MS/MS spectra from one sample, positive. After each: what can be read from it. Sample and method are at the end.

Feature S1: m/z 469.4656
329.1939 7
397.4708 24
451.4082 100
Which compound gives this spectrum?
Tentative composition C30H61O3+. This scan alone may not settle the call. RT 67.5 min.

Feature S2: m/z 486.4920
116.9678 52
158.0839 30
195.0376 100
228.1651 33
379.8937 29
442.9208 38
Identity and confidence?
Tentative composition C30H64NO3+. This scan alone may not settle the call. RT 67.5 min.

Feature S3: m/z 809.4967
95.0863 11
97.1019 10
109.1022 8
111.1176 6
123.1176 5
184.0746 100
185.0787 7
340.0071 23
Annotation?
Fragments with one fitting formula: 123.1176 C9H15+, 111.1176 C8H15+, 109.1022 C8H13+, 97.1019 C7H13+, 95.0863 C7H11+. No confident formula. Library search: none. RT 67.5 min.

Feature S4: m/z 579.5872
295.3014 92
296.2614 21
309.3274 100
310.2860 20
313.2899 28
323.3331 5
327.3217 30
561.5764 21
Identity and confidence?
Composition C37H75N2O2+; not identified further. This scan alone may not settle the call. RT 67.6 min.

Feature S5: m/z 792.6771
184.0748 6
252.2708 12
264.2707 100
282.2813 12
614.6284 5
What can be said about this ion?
Likely the lipid HexCer 42:2;O2 (C48H91NO8, [M+H-H2O]+). Estimated probability 0.82. RT 67.7 min.
Assigned peaks: 614.6284 C42H80NO+ loss of C6H10O6; 282.2813 C18H36NO+; 264.2707 C18H34N+; 252.2708 C17H34N+

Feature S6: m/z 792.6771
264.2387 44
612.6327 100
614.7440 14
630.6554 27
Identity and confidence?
Likely the lipid HexCer 42:2;O2 (C48H91NO8, [M+H-H2O]+). This scan alone may not settle the call. Estimated probability 0.76. RT 67.7 min.
Assigned peaks: 612.6327 C39H82NO3+ loss of C9H8O4

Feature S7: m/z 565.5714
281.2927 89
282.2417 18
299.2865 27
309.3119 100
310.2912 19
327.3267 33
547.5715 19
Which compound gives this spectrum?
Composition C36H73N2O2+; not identified further. This scan alone may not settle the call. Some main peaks are unassigned, so the spectrum may be mixed. RT 67.8 min.

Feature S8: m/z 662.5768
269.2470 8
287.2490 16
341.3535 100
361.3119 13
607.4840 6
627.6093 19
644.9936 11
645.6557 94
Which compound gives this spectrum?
Composition C41H76NO5+; not identified further. This scan alone may not settle the call. Some main peaks are unassigned, so the spectrum may be mixed. RT 67.8 min.

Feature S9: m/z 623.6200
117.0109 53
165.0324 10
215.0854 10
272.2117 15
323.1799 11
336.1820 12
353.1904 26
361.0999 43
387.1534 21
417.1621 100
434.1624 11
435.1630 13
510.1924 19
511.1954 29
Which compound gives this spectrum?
No confident formula. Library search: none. RT 67.8 min.

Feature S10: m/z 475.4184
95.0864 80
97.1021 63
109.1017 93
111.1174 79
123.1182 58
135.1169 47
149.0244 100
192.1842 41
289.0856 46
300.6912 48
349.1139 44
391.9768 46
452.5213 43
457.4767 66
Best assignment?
Composition C31H55O3+; not identified further. RT 67.9 min.

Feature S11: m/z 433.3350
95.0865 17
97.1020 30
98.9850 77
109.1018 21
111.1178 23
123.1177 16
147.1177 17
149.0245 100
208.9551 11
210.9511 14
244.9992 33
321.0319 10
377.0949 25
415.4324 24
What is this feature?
Tentative composition C27H45O4+. Estimated probability 0.51. RT 67.9 min.
Assigned peaks: 149.0245 C8H5O3+; 147.1177 C11H15+; 123.1177 C9H15+; 111.1178 C8H15+; 109.1018 C8H13+; 97.1020 C7H13+; 95.0865 C7H11+

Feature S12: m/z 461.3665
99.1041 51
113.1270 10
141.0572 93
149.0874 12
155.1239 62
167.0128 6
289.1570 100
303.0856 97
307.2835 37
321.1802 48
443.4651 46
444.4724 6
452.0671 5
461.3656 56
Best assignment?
Composition C29H49O4+; not identified further. This scan alone may not settle the call. Some main peaks are unassigned, so the spectrum may be mixed. RT 68.2 min.

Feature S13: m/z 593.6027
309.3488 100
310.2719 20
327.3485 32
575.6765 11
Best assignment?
Composition C38H77N2O2+; not identified further. This scan alone may not settle the call. RT 68.2 min.

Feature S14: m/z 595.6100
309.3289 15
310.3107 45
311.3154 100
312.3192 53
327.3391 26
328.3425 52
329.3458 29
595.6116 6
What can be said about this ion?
Tentative composition C38H77N2O2+. The selected precursor is its M+2 isotope peak. RT 68.4 min.

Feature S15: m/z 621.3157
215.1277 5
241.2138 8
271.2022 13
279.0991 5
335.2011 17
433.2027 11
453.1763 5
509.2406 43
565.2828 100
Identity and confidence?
Composition C33H51O7P2+; not identified further. This scan alone may not settle the call. RT 68.4 min.

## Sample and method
Sample origin: Mus musculus
Mass spectrometer: LTQ Orbitrap Velos
Preparation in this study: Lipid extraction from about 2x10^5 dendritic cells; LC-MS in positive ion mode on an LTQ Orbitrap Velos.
Material: dendritic cells
Method: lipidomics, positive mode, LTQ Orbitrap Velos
Time: 24 h
Treatment: West Nile virus wild type (WNV-NY)
Study: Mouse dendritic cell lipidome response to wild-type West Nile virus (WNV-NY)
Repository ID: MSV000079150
